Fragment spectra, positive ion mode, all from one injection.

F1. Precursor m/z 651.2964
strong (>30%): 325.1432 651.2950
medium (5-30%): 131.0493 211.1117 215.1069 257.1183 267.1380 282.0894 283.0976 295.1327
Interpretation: Unassigned. Collision energy 27.5.

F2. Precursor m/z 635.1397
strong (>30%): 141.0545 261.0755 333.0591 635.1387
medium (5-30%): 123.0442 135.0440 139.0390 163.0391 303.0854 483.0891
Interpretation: Ion formula probably C32H27O14+. Collision energy 27.5.
Peak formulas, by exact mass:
  123.0442 C7H7O2+
  135.0440 C8H7O2+
  139.0390 C7H7O3+
  141.0545 C7H9O3+
  163.0391 C9H7O3+
  261.0755 C14H13O5+
  635.1387 C32H27O14+ (precursor)

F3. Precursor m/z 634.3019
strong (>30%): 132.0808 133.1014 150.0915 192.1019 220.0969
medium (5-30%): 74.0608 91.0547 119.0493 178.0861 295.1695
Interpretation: Small ions: 150.0915 C9H12NO+, 133.1014 C10H13+, 132.0808 C9H10N+, 91.0547 C7H7+. Often a marker: 91.0547 (benzyl or tropylium); isomers are possible. Tentative formulas, best first: C36H44NO9+ (84% of fragment height). Collision energy 27.5.

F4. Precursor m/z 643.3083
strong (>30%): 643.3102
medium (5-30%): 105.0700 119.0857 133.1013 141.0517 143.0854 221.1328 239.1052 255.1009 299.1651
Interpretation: Ion formula probably C33H48NaO11+. Collision energy 27.5.
Peak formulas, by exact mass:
  105.0700 C8H9+
  119.0857 C9H11+
  133.1013 C10H13+
  141.0517 C5H10NaO3+
  143.0854 C11H11+
  221.1328 C17H17+
  239.1052 C14H16NaO2+
  255.1009 C16H15O3+
  299.1651 C19H23O3+
  643.3102 C33H48NaO11+ (precursor)

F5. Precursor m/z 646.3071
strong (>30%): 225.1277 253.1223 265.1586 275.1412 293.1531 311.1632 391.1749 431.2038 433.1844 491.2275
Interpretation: Likely formula C30H44O14 ([M+NH4]+, ion C30H48NO14+). Collision energy 27.5.
Peak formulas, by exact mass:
  225.1277 C16H17O+
  253.1223 C17H17O2+
  265.1586 C19H21O+
  293.1531 C20H21O2+
  391.1749 C21H27O7+

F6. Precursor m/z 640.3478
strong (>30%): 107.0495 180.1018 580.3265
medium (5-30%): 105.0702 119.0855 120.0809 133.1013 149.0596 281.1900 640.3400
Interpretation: Tentatively C=C1C(OC(=O)CC(NC)c2ccccc2)CCC2(C)C(O)C(OC(C)=O)C3=C(C)C(OC(C)=O)CC(C(OC(C)=O)C12)C3(C)C or a related isomer (C36H49NO9, [M+H]+). Likely class: Prenol lipids. Collision energy 27.5.
Peak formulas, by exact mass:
  105.0702 C8H9+
  107.0495 C7H7O+
  119.0855 C9H11+
  120.0809 C8H10N+
  133.1013 C10H13+
  149.0596 C9H9O2+
  180.1018 C10H14NO2+
  281.1900 C20H25O+
  580.3265 C34H46NO7+ (loss of C2H4O2)

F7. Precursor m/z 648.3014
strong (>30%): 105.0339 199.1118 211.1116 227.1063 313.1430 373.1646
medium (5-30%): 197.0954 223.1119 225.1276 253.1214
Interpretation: Tentatively CC(=O)OC1CC2OCC2(OC(C)=O)C2C(OC(=O)c3ccccc3)C3(C(C)(C)O)CC(O)C(C)=C3C(O)C(OC(C)=O)C12C or a related isomer (C33H42O12, [M+NH4]+). Likely class: Prenol lipids. Collision energy 27.5.
Peak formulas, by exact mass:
  105.0339 C7H5O+
  197.0954 C14H13O+
  199.1118 C14H15O+
  211.1116 C15H15O+
  223.1119 C16H15O+
  225.1276 C16H17O+
  227.1063 C15H15O2+
  313.1430 C19H21O4+
  373.1646 C21H25O6+

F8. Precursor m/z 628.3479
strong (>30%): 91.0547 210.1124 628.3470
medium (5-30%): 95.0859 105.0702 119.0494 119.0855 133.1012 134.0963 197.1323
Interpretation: Tentatively C=C1C(OC(=O)C(O)C(c2ccccc2)N(C)C)CC(O)C2(C)C1CC1CC(OC(C)=O)C(C)=C(C(OC(C)=O)C2O)C1(C)C or a related isomer (C35H49NO9, [M+H]+). Likely class: Prenol lipids. Collision energy 27.5.
Peak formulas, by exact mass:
  91.0547 C7H7+
  95.0859 C7H11+
  105.0702 C8H9+
  119.0494 C8H7O+
  119.0855 C9H11+
  133.1012 C10H13+
  134.0963 C9H12N+
  197.1323 C15H17+
  210.1124 C11H16NO3+
  628.3470 C35H50NO9+ (precursor)

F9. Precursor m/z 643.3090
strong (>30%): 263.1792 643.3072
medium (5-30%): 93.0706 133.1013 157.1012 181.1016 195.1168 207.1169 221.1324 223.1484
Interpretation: Ion formula probably C33H48NaO11+. Collision energy 27.5.
Peak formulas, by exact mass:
  93.0706 C7H9+
  133.1013 C10H13+
  157.1012 C12H13+
  181.1016 C14H13+
  195.1168 C15H15+
  207.1169 C16H15+
  221.1324 C17H17+
  223.1484 C17H19+
  263.1792 C20H23+
  643.3072 C33H48NaO11+ (precursor)

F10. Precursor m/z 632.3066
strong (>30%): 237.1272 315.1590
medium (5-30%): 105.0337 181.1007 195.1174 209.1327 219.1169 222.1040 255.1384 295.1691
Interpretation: Ion formula probably C33H46NO11+. Likely class: Prenol lipids. Collision energy 27.5.
Peak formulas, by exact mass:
  105.0337 C7H5O+
  181.1007 C14H13+
  195.1174 C15H15+
  209.1327 C16H17+
  219.1169 C17H15+
  222.1040 C16H14O+•
  237.1272 C17H17O+
  255.1384 C17H19O2+
  295.1691 C20H23O2+
  315.1590 C19H23O4+
Chance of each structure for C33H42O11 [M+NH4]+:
  C=C1C(O)CC(OC(C)=O)C2(C)C(OC(C)=O)C(OC(=O)c3ccccc3)C=C(C)C(=O)CC(C(C)(C)O)C(OC(C)=O)C12: 4%
  CC(=O)OC1C(OC(=O)c2ccccc2)C(C)=CC2C(OC(C)=O)C(C)(O)CC2(O)C(=O)C(C)C=CC(C)(C)C1OC(C)=O: 4%
  CC(=O)OC1CC2(C(C)(C)O)CC3C4(O)COC4CC(OC(C)=O)C3(C)C(OC(C)=O)C(OC(=O)c3ccccc3)C2=C1C: 4%
  CC(=O)OC1CC2(O)C(OC(=O)c3ccccc3)C3C(C)(CCC4OCC43OC(C)=O)C(O)C(OC(C)=O)C(=C1C)C2(C)C: 4%
  something else: 84%

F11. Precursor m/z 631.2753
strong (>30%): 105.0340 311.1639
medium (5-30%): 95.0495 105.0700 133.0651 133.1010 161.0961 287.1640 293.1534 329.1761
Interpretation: Likely CC(=O)OC1CC2(O)C(OC(=O)c3ccccc3)C3C4(OC(C)=O)COC4CC(O)C3(C)C(O)C(OC(C)=O)C(=C1C)C2(C)C or a close isomer (C33H42O12, [M+H]+). Likely class: Prenol lipids. Collision energy 27.5.
Peak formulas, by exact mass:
  95.0495 C6H7O+
  105.0340 C7H5O+
  105.0700 C8H9+
  133.0651 C9H9O+
  133.1010 C10H13+
  161.0961 C11H13O+
  287.1640 C18H23O3+
  293.1534 C20H21O2+
  311.1639 C20H23O3+
Chance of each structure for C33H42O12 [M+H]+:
  CC(=O)OC1CC2(O)C(OC(=O)c3ccccc3)C3C4(OC(C)=O)COC4CC(O)C3(C)C(O)C(OC(C)=O)C(=C1C)C2(C)C: 14%
  CC(=O)OC1CC2(C(C)(C)O)C(=C1C)C(O)C(OC(=O)c1ccccc1)C1(C)C(OC(C)=O)CC(O)C3(OC(C)=O)COC2C31: 3%
  something else: 83%

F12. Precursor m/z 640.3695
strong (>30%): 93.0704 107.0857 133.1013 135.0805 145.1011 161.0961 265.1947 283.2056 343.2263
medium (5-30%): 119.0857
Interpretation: Tentative formulas, best first: C33H54NO11+ (91% of fragment height). Under C33H54NO11+: main product ions: 343.2263 C22H31O3+, 283.2056 C20H27O+, 265.1947 C20H25+, 161.0961 C11H13O+, 145.1011 C11H13+, 135.0805 C9H11O+, 133.1013 C10H13+, 119.0857 C9H11+, 107.0857 C8H11+, 93.0704 C7H9+. Collision energy 27.5.

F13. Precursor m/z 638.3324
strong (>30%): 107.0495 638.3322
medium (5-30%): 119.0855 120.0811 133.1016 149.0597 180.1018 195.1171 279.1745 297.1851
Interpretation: Tentatively taxine NA-5, C=C1C(OC(=O)CC(NC)c2ccccc2)CCC2(C)C(OC(C)=O)C(OC(C)=O)C3=C(C)C(=O)CC(C(OC(C)=O)C12)C3(C)C or a related isomer (C36H47NO9, [M+H]+). Likely class: Prenol lipids. Collision energy 27.5.
Peak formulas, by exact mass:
  107.0495 C7H7O+
  119.0855 C9H11+
  120.0811 C8H10N+
  133.1016 C10H13+
  149.0597 C9H9O2+
  180.1018 C10H14NO2+
  195.1171 C15H15+
  279.1745 C20H23O+
  297.1851 C20H25O2+
  638.3322 C36H48NO9+ (precursor)
Chance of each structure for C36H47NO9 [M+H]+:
  taxine NA-5, C=C1C(OC(=O)CC(NC)c2ccccc2)CCC2(C)C(OC(C)=O)C(OC(C)=O)C3=C(C)C(=O)CC(C(OC(C)=O)C12)C3(C)C: 20%
  something else: 80%

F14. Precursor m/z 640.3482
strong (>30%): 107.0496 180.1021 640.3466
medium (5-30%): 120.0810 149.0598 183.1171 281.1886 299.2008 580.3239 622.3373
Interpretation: Tentatively C=C1C(OC(=O)CC(NC)c2ccccc2)CCC2(C)C(O)C(OC(C)=O)C3=C(C)C(OC(C)=O)CC(C(OC(C)=O)C12)C3(C)C or a related isomer (C36H49NO9, [M+H]+). Likely class: Prenol lipids. Collision energy 27.5.
Peak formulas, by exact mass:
  107.0496 C7H7O+
  120.0810 C8H10N+
  149.0598 C9H9O2+
  180.1021 C10H14NO2+
  183.1171 C14H15+
  299.2008 C20H27O2+
  622.3373 C36H48NO8+ (loss of H2O)
  640.3466 C36H50NO9+ (precursor)

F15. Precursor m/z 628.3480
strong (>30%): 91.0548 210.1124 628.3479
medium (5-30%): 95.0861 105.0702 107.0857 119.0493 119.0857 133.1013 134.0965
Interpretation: Tentatively C=C1C(OC(=O)C(O)C(c2ccccc2)N(C)C)CC(O)C2(C)C1CC1CC(OC(C)=O)C(C)=C(C(OC(C)=O)C2O)C1(C)C or a related isomer (C35H49NO9, [M+H]+). Likely class: Prenol lipids. Collision energy 27.5.
Peak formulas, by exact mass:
  91.0548 C7H7+
  95.0861 C7H11+
  105.0702 C8H9+
  107.0857 C8H11+
  119.0493 C8H7O+
  119.0857 C9H11+
  133.1013 C10H13+
  134.0965 C9H12N+
  210.1124 C11H16NO3+
  628.3479 C35H50NO9+ (precursor)

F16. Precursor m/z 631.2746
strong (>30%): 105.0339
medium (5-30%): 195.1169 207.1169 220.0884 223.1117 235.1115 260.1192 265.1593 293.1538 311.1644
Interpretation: Tentatively CC(=O)OC1CC2(O)C(OC(=O)c3ccccc3)C3C4(OC(C)=O)COC4CC(O)C3(C)C(O)C(OC(C)=O)C(=C1C)C2(C)C or a related isomer (C33H42O12, [M+H]+). Likely class: Prenol lipids. Collision energy 27.5.
Peak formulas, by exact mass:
  105.0339 C7H5O+
  195.1169 C15H15+
  207.1169 C16H15+
  220.0884 C16H12O+•
  223.1117 C16H15O+
  235.1115 C17H15O+
  260.1192 C19H16O+•
  265.1593 C19H21O+
  293.1538 C20H21O2+
  311.1644 C20H23O3+
Chance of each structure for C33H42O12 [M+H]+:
  CC(=O)OC1CC2(O)C(OC(=O)c3ccccc3)C3C4(OC(C)=O)COC4CC(O)C3(C)C(O)C(OC(C)=O)C(=C1C)C2(C)C: 10%
  something else: 90%

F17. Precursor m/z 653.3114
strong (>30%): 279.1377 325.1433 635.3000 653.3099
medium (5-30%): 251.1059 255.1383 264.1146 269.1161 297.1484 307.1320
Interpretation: Likely formula C40H44O8 ([M+H]+, ion C40H45O8+). Collision energy 27.5.
Peak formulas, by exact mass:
  255.1383 C17H19O2+
  264.1146 C18H16O2+•
  279.1377 C19H19O2+
  297.1484 C19H21O3+
  325.1433 C20H21O4+
  635.3000 C40H43O7+ (loss of H2O)
  653.3099 C40H45O8+ (precursor)

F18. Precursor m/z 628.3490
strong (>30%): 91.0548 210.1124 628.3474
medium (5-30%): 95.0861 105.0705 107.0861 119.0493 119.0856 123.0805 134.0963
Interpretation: Tentatively C=C1C(OC(=O)C(O)C(c2ccccc2)N(C)C)CC(O)C2(C)C1CC1CC(OC(C)=O)C(C)=C(C(OC(C)=O)C2O)C1(C)C or a related isomer (C35H49NO9, [M+H]+). Likely class: Prenol lipids. Collision energy 27.5.
Peak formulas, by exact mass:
  91.0548 C7H7+
  95.0861 C7H11+
  105.0705 C8H9+
  107.0861 C8H11+
  119.0493 C8H7O+
  119.0856 C9H11+
  123.0805 C8H11O+
  134.0963 C9H12N+
  210.1124 C11H16NO3+
  628.3474 C35H50NO9+ (precursor)

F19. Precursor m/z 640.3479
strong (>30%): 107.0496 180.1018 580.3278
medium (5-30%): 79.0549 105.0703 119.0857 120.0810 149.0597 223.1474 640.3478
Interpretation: Tentatively C=C1C(OC(=O)CC(NC)c2ccccc2)CCC2(C)C(O)C(OC(C)=O)C3=C(C)C(OC(C)=O)CC(C(OC(C)=O)C12)C3(C)C or a related isomer (C36H49NO9, [M+H]+). Likely class: Prenol lipids. Collision energy 27.5.
Peak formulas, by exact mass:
  79.0549 C6H7+
  105.0703 C8H9+
  107.0496 C7H7O+
  119.0857 C9H11+
  120.0810 C8H10N+
  149.0597 C9H9O2+
  180.1018 C10H14NO2+
  223.1474 C17H19+
  580.3278 C34H46NO7+ (loss of C2H4O2)
  640.3478 C36H50NO9+ (precursor)

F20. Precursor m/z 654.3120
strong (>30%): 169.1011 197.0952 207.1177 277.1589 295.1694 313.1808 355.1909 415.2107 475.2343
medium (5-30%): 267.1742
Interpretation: Ion formula probably C32H48NO13+. Collision energy 27.5.
Peak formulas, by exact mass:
  169.1011 C13H13+
  207.1177 C16H15+
  267.1742 C19H23O+
  277.1589 C20H21O+
  295.1694 C20H23O2+
  313.1808 C20H25O3+
  355.1909 C22H27O4+
  415.2107 C24H31O6+
  475.2343 C26H35O8+ (loss of C6H13NO5)

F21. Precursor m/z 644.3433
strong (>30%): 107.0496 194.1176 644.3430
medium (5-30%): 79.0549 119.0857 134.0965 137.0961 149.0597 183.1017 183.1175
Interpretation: Ion formula probably C35H50NO10+. Collision energy 27.5.
Peak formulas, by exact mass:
  79.0549 C6H7+
  107.0496 C7H7O+
  119.0857 C9H11+
  134.0965 C9H12N+
  137.0961 C9H13O+
  149.0597 C9H9O2+
  183.1017 C10H15O3+
  183.1175 C14H15+
  194.1176 C11H16NO2+
  644.3430 C35H50NO10+ (precursor)

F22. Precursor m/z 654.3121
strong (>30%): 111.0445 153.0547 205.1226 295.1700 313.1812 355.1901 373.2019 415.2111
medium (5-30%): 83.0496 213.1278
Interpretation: Ion formula probably C32H48NO13+. Collision energy 27.5.
Peak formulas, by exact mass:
  83.0496 C5H7O+
  111.0445 C6H7O2+
  153.0547 C8H9O3+
  205.1226 C13H17O2+
  213.1278 C15H17O+
  295.1700 C20H23O2+
  355.1901 C22H27O4+
  373.2019 C22H29O5+
  415.2111 C24H31O6+

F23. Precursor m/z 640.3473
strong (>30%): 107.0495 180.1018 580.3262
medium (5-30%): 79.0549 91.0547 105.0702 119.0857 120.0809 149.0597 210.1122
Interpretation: Tentatively C=C1C(OC(=O)CC(NC)c2ccccc2)CCC2(C)C(O)C(OC(C)=O)C3=C(C)C(OC(C)=O)CC(C(OC(C)=O)C12)C3(C)C or a related isomer (C36H49NO9, [M+H]+). Likely class: Prenol lipids. Collision energy 27.5.
Peak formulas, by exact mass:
  79.0549 C6H7+
  91.0547 C7H7+
  105.0702 C8H9+
  107.0495 C7H7O+
  119.0857 C9H11+
  120.0809 C8H10N+
  149.0597 C9H9O2+
  180.1018 C10H14NO2+
  210.1122 C11H16NO3+
  580.3262 C34H46NO7+ (loss of C2H4O2)

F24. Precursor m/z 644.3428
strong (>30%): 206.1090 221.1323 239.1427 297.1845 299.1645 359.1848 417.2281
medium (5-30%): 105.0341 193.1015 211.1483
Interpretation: Ion formula probably C35H50NO10+. Collision energy 27.5.
Peak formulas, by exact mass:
  105.0341 C7H5O+
  193.1015 C15H13+
  206.1090 C16H14+•
  211.1483 C16H19+
  221.1323 C17H17+
  239.1427 C17H19O+
  297.1845 C20H25O2+
  299.1645 C19H23O3+
  359.1848 C21H27O5+
  417.2281 C24H33O6+

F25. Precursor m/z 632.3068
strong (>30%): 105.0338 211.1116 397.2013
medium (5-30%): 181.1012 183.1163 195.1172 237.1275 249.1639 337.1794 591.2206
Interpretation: Ion formula probably C33H46NO11+. Collision energy 27.5.
Peak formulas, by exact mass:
  105.0338 C7H5O+
  181.1012 C14H13+
  183.1163 C14H15+
  195.1172 C15H15+
  211.1116 C15H15O+
  237.1275 C17H17O+
  249.1639 C19H21+
  337.1794 C22H25O3+
  397.2013 C24H29O5+

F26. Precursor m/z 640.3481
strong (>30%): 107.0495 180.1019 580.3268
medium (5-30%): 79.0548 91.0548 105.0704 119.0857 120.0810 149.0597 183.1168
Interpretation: Tentatively C=C1C(OC(=O)CC(NC)c2ccccc2)CCC2(C)C(O)C(OC(C)=O)C3=C(C)C(OC(C)=O)CC(C(OC(C)=O)C12)C3(C)C or a related isomer (C36H49NO9, [M+H]+). Likely class: Prenol lipids. Collision energy 27.5.
Peak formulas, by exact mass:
  79.0548 C6H7+
  91.0548 C7H7+
  105.0704 C8H9+
  107.0495 C7H7O+
  119.0857 C9H11+
  120.0810 C8H10N+
  149.0597 C9H9O2+
  180.1019 C10H14NO2+
  183.1168 C14H15+
  580.3268 C34H46NO7+ (loss of C2H4O2)

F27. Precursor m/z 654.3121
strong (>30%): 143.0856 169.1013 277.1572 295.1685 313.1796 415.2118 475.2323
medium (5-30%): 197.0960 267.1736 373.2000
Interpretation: Ion formula probably C32H48NO13+. Collision energy 27.5.
Peak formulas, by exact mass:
  143.0856 C11H11+
  169.1013 C13H13+
  197.0960 C14H13O+
  267.1736 C19H23O+
  295.1685 C20H23O2+
  313.1796 C20H25O3+
  415.2118 C24H31O6+
  475.2323 C26H35O8+ (loss of C6H13NO5)
Chance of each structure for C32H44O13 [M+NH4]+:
  1-Dehydroxybaccatin IV, CC(=O)OC1CC2C(OC(C)=O)C3C4(OC(C)=O)COC4CC(OC(C)=O)C3(C)C(OC(C)=O)C(OC(C)=O)C(=C1C)C2(C)C: 10%
  Baccatin I, CC(=O)OC1CC2C(OC(C)=O)C3C4(CO4)C(OC(C)=O)CC(OC(C)=O)C3(C)C(OC(C)=O)C(OC(C)=O)C(=C1C)C2(C)C: 5%
  something else: 85%

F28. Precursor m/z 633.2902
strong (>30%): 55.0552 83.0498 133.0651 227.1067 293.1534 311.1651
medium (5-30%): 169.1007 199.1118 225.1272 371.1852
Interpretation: Ion formula probably C33H45O12+. Collision energy 27.5.
Peak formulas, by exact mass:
  55.0552 C4H7+
  83.0498 C5H7O+
  133.0651 C9H9O+
  169.1007 C13H13+
  199.1118 C14H15O+
  225.1272 C16H17O+
  227.1067 C15H15O2+
  293.1534 C20H21O2+
  311.1651 C20H23O3+
  371.1852 C22H27O5+

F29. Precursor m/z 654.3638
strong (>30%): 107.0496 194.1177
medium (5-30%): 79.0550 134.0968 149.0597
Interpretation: Tentatively C=C1C(OC(=O)CC(c2ccccc2)N(C)C)CCC2(C)C(OC(C)=O)C(O)C3=C(C)C(OC(C)=O)CC(C(OC(C)=O)C12)C3(C)C or a related isomer (C37H51NO9, [M+H]+). Likely class: Prenol lipids. Collision energy 27.5.
Peak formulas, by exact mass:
  79.0550 C6H7+
  107.0496 C7H7O+
  134.0968 C9H12N+
  149.0597 C9H9O2+
  194.1177 C11H16NO2+
Chance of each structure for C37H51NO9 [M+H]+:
  C=C1C(OC(=O)CC(c2ccccc2)N(C)C)CCC2(C)C(OC(C)=O)C(O)C3=C(C)C(OC(C)=O)CC(C(OC(C)=O)C12)C3(C)C: 6%
  C=C1C(OC(=O)CC(c2ccccc2)N(C)C)CCC2(C)C(O)C(OC(C)=O)C3=C(C)C(OC(C)=O)CC(C(OC(C)=O)C12)C3(C)C: 6%
  Taxuspine Z, C=C1C(OC(=O)CC(c2ccccc2)N(C)C)CCC2(C)C(OC(C)=O)C(OC(C)=O)C3=C(C)C(OC(C)=O)CC(C(O)C12)C3(C)C: 5%
  something else: 83%

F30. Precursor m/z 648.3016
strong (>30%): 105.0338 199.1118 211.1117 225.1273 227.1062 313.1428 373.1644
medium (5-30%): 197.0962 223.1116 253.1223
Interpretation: Tentatively CC(=O)OC1CC2OCC2(OC(C)=O)C2C(OC(=O)c3ccccc3)C3(C(C)(C)O)CC(O)C(C)=C3C(O)C(OC(C)=O)C12C or a related isomer (C33H42O12, [M+NH4]+). Likely class: Prenol lipids. Collision energy 27.5.
Peak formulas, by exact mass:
  105.0338 C7H5O+
  197.0962 C14H13O+
  199.1118 C14H15O+
  211.1117 C15H15O+
  223.1116 C16H15O+
  225.1273 C16H17O+
  227.1062 C15H15O2+
  253.1223 C17H17O2+
  313.1428 C19H21O4+
  373.1644 C21H25O6+

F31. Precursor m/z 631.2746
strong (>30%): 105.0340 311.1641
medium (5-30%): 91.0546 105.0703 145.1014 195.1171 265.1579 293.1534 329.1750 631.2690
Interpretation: Likely CC(=O)OC1CC2(O)C(OC(=O)c3ccccc3)C3C4(OC(C)=O)COC4CC(O)C3(C)C(O)C(OC(C)=O)C(=C1C)C2(C)C or a close isomer (C33H42O12, [M+H]+). Likely class: Prenol lipids. Collision energy 27.5.
Peak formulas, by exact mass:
  91.0546 C7H7+
  105.0340 C7H5O+
  105.0703 C8H9+
  145.1014 C11H13+
  195.1171 C15H15+
  265.1579 C19H21O+
  293.1534 C20H21O2+
  311.1641 C20H23O3+
  329.1750 C20H25O4+
  631.2690 C33H43O12+ (precursor)
Chance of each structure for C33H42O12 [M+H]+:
  CC(=O)OC1CC2(O)C(OC(=O)c3ccccc3)C3C4(OC(C)=O)COC4CC(O)C3(C)C(O)C(OC(C)=O)C(=C1C)C2(C)C: 14%
  CC(=O)OC1CC2(C(C)(C)O)C(=C1C)C(O)C(OC(=O)c1ccccc1)C1(C)C(OC(C)=O)CC(O)C3(OC(C)=O)COC2C31: 3%
  something else: 83%

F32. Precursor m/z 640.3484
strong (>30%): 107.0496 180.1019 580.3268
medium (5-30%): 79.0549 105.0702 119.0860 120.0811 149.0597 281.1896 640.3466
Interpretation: Tentatively C=C1C(OC(=O)CC(NC)c2ccccc2)CCC2(C)C(O)C(OC(C)=O)C3=C(C)C(OC(C)=O)CC(C(OC(C)=O)C12)C3(C)C or a related isomer (C36H49NO9, [M+H]+). Likely class: Prenol lipids. Collision energy 27.5.
Peak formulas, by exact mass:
  79.0549 C6H7+
  105.0702 C8H9+
  107.0496 C7H7O+
  119.0860 C9H11+
  120.0811 C8H10N+
  149.0597 C9H9O2+
  180.1019 C10H14NO2+
  281.1896 C20H25O+
  580.3268 C34H46NO7+ (loss of C2H4O2)
  640.3466 C36H50NO9+ (precursor)

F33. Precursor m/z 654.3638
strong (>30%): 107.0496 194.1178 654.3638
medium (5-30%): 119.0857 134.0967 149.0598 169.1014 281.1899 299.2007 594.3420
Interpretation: Tentatively C=C1C(OC(=O)CC(c2ccccc2)N(C)C)CCC2(C)C(OC(C)=O)C(O)C3=C(C)C(OC(C)=O)CC(C(OC(C)=O)C12)C3(C)C or a related isomer (C37H51NO9, [M+H]+). Likely class: Prenol lipids. Collision energy 27.5.
Peak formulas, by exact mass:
  107.0496 C7H7O+
  119.0857 C9H11+
  134.0967 C9H12N+
  149.0598 C9H9O2+
  169.1014 C13H13+
  194.1178 C11H16NO2+
  281.1899 C20H25O+
  299.2007 C20H27O2+
  594.3420 C35H48NO7+ (loss of C2H4O2)
  654.3638 C37H52NO9+ (precursor)
Chance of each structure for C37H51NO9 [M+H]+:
  C=C1C(OC(=O)CC(c2ccccc2)N(C)C)CCC2(C)C(OC(C)=O)C(O)C3=C(C)C(OC(C)=O)CC(C(OC(C)=O)C12)C3(C)C: 6%
  C=C1C(OC(=O)CC(c2ccccc2)N(C)C)CCC2(C)C(O)C(OC(C)=O)C3=C(C)C(OC(C)=O)CC(C(OC(C)=O)C12)C3(C)C: 6%
  Taxuspine Z, C=C1C(OC(=O)CC(c2ccccc2)N(C)C)CCC2(C)C(OC(C)=O)C(OC(C)=O)C3=C(C)C(OC(C)=O)CC(C(O)C12)C3(C)C: 5%
  something else: 83%

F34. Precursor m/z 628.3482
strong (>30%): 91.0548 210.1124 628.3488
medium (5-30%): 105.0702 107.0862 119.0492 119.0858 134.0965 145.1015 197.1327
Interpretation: Tentatively C=C1C(OC(=O)C(O)C(c2ccccc2)N(C)C)CC(O)C2(C)C1CC1CC(OC(C)=O)C(C)=C(C(OC(C)=O)C2O)C1(C)C or a related isomer (C35H49NO9, [M+H]+). Likely class: Prenol lipids. Collision energy 27.5.
Peak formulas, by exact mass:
  91.0548 C7H7+
  105.0702 C8H9+
  107.0862 C8H11+
  119.0492 C8H7O+
  119.0858 C9H11+
  134.0965 C9H12N+
  145.1015 C11H13+
  197.1327 C15H17+
  210.1124 C11H16NO3+
  628.3488 C35H50NO9+ (precursor)

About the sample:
Organism listed for the study: Taxus wallichiana var. chinensis
MS platform: Q Exactive
Dataset: Reference metabolome of Taxus wallichiana var. chinensis, several tissues, redundant spectra removed
